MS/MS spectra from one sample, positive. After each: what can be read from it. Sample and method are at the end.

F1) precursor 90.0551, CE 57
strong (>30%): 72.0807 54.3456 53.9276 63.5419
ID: Composition C3H8NO2+; not identified further. A better scan would help confirm this. Some main peaks are unassigned, so the spectrum may be mixed. tR 422 s.

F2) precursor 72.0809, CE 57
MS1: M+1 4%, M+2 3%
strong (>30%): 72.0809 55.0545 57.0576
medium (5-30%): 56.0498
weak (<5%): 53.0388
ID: C4H10N+; most likely C4H9N as [M+H]+. No structure assigned. Estimated probability 0.91. tR 414 s.
Candidates, with the chance of each: Pyrrolidine, C1CCNC1 as [M+H]+ 0.42; 1-amino-2-methylpropan-2-ol, CC(C)(O)CN as [M+H-H2O]+ 0.05; not listed 0.53
Assigned peaks: 72.0809 = C4H10N+ (precursor); 56.0498 = C3H6N+ loss of CH4; 55.0545 = C4H7+ loss of NH3

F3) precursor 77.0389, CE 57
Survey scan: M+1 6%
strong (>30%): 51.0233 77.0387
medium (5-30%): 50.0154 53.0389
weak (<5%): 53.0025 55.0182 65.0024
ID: Composition C6H5+; not identified further. Possibly formed in the source. Estimated probability 0.91. tR 403 s.
Assigned peaks: 77.0387 = C6H5+ (precursor); 51.0233 = C4H3+ loss of C2H2; 50.0154 = C4H2+•

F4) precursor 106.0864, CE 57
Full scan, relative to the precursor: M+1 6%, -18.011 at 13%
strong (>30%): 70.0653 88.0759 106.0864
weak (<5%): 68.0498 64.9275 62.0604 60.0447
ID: Likely Diethanolamine, OCCNCCO (C4H11NO2, [M+H]+). Estimated probability 0.87. tR 417 s.
Candidates for C4H11NO2 [M+H]+, with the chance of each: Diethanolamine, OCCNCCO 0.87; not listed 0.13
Assigned peaks: 106.0864 = C4H12NO2+ (precursor); 88.0759 = C4H10NO+ loss of H2O; 70.0653 = C4H8N+ loss of 2 H2O

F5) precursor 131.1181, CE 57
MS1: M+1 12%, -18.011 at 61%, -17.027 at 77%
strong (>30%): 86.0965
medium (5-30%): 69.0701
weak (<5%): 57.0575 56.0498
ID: [M+H]+ of C6H14N2O; probably isoleucinamide, CCC(C)C(N)C(N)=O or a near isomer. Estimated probability 0.75. tR 428 s.
Candidates for C6H14N2O [M+H]+, with the chance of each: isoleucinamide, CCC(C)C(N)C(N)=O 0.75; not listed 0.25
Assigned peaks: 86.0965 = C5H12N+ loss of CH3NO; 69.0701 = C5H9+ loss of CH6N2O

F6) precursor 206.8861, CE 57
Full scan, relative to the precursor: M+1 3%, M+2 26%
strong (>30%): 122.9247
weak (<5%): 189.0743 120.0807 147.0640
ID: Reads as inorganic or metal-containing ion. Estimated probability 0.80. tR 411 s.

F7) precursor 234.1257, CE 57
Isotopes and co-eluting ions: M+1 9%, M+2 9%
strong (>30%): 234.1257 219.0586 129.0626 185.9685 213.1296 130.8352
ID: Composition C12H21KNO+; not identified further. This ion alone may not settle the call. Some main peaks are unassigned, so the spectrum may be mixed. tR 412 s.

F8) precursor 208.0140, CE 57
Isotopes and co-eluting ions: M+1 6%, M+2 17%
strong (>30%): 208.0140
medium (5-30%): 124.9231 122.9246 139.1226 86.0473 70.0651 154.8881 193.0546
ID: Reads as inorganic or metal-containing ion. A better scan would help confirm this. Estimated probability 0.78. tR 416 s.

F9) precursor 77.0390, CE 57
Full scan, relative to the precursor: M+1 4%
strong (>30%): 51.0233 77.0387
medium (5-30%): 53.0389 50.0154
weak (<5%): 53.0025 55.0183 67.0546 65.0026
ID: Ion formula probably C6H5+. Possibly formed in the source. Estimated probability 0.67. tR 421 s.
Assigned peaks: 77.0387 = C6H5+ (precursor); 51.0233 = C4H3+ loss of C2H2; 50.0154 = C4H2+•

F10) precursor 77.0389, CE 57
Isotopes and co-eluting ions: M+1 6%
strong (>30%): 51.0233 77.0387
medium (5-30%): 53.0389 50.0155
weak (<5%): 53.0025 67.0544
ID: Composition C6H5+; not identified further. Possibly formed in the source. Estimated probability 0.91. tR 426 s.
Assigned peaks: 77.0387 = C6H5+ (precursor); 51.0233 = C4H3+ loss of C2H2; 50.0155 = C4H2+•

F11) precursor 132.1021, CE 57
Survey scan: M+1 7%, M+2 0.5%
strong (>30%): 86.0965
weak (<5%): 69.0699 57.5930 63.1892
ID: Tentatively Isoleucine, CCC(C)C(N)C(=O)O or a related isomer (C6H13NO2, [M+H]+). Estimated probability 0.53. tR 414 s.
Candidates for C6H13NO2 [M+H]+, with the chance of each: Isoleucine, CCC(C)C(N)C(=O)O 0.53; Leucine, CC(C)CC(N)C(=O)O 0.09; Norleucine, CCCCC(N)C(=O)O 0.03; not listed 0.35
Assigned peaks: 86.0965 = C5H12N+ loss of CH2O2; 69.0699 = C5H9+ loss of CH5NO2

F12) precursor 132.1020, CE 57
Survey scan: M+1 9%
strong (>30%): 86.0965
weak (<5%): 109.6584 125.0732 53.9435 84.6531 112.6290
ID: C6H14NO2+; most likely C6H13NO2 as [M+H]+. No structure assigned. Estimated probability 0.77. tR 419 s.
Candidates for C6H13NO2 [M+H]+, with the chance of each: Isoleucine, CCC(C)C(N)C(=O)O 0.27; Leucine, CC(C)CC(N)C(=O)O 0.05; not listed 0.68
Assigned peaks: 86.0965 = C5H12N+ loss of CH2O2

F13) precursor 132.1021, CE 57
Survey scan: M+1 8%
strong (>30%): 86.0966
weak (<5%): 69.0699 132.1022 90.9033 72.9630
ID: C6H14NO2+; most likely C6H13NO2 as [M+H]+. No structure assigned. Class: Carboxylic acids and derivatives. Estimated probability 0.82. tR 423 s.
Candidates for C6H13NO2 [M+H]+, with the chance of each: Leucine, CC(C)CC(N)C(=O)O 0.34; Norleucine, CCCCC(N)C(=O)O 0.15; not listed 0.51
Assigned peaks: 132.1022 = C6H14NO2+ (precursor); 86.0966 = C5H12N+ loss of CH2O2

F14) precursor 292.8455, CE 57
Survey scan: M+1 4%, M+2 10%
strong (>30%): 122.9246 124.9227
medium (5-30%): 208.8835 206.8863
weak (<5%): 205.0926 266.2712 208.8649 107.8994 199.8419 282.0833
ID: Reads as inorganic or metal-containing ion. Estimated probability 0.80. tR 412 s.

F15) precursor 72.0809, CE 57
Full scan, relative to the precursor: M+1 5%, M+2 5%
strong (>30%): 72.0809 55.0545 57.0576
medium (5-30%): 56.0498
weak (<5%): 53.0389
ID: C4H10N+; most likely C4H9N as [M+H]+. No structure assigned. Estimated probability 0.92. tR 405 s.
Candidates, with the chance of each: Pyrrolidine, C1CCNC1 as [M+H]+ 0.42; 1-amino-2-methylpropan-2-ol, CC(C)(O)CN as [M+H-H2O]+ 0.05; not listed 0.53
Assigned peaks: 72.0809 = C4H10N+ (precursor); 56.0498 = C3H6N+ loss of CH4; 55.0545 = C4H7+ loss of NH3

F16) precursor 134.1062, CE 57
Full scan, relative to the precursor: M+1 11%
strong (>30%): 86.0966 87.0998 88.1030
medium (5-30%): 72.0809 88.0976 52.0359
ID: By mass alone: 86.0966 C5H12N+, 72.0809 C4H10N+. No confident formula. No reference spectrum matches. tR 418 s.

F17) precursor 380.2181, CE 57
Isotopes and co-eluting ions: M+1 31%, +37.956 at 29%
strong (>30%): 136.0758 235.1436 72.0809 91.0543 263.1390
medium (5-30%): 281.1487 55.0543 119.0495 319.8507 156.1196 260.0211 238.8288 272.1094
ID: Tentatively Tyr-Val-Val, CC(C)C(NC(=O)C(NC(=O)C(N)Cc1ccc(O)cc1)C(C)C)C(=O)O or a related isomer (C19H29N3O5, [M+H]+). Estimated probability 0.52. tR 410 s.
Candidates for C19H29N3O5 [M+H]+, with the chance of each: Val-tyr-val, CC(C)C(N)C(=O)NC(Cc1ccc(O)cc1)C(=O)NC(C(=O)O)C(C)C 0.23; Tyr-Val-Val, CC(C)C(NC(=O)C(NC(=O)C(N)Cc1ccc(O)cc1)C(C)C)C(=O)O 0.07; not listed 0.70
Assigned peaks: 263.1390 = C14H19N2O3+; 235.1436 = C13H19N2O2+; 136.0758 = C8H10NO+; 119.0495 = C8H7O+; 91.0543 = C7H7+; 72.0809 = C4H10N+; 55.0543 = C4H7+

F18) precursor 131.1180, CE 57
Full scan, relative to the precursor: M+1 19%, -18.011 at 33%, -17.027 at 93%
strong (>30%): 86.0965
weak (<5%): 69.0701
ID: C6H15N2O+; most likely C6H14N2O as [M+H]+. No structure assigned. Class: Carboxylic acids and derivatives. Estimated probability 0.99. tR 418 s.
Assigned peaks: 86.0965 = C5H12N+ loss of CH3NO

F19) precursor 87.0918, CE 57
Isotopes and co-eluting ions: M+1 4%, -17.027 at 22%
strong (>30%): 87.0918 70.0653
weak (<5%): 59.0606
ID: [M+H]+ of C4H10N2; best candidate, uncertain: Piperazine, C1CNCCN1. Estimated probability 0.69. tR 412 s.
Candidates for C4H10N2 [M+H]+, with the chance of each: Piperazine, C1CNCCN1 0.69; pyrrolidin-3-amine, NC1CCNC1 0.04; not listed 0.27
Assigned peaks: 87.0918 = C4H11N2+ (precursor); 70.0653 = C4H8N+ loss of NH3; 59.0606 = C2H7N2+ loss of C2H4

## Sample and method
Study organism: Eggerthella lenta
MS platform: Thermo Q Exactive HF hybrid Orbitrap
Sample metadata: time point: TP3; chromatography: HILIC; ACQUITY UPLC BEH Amide (150 x 2.1mm,1.7um); time: 44; arg group: HR; sample: HR_2243_TP3i_1
Title: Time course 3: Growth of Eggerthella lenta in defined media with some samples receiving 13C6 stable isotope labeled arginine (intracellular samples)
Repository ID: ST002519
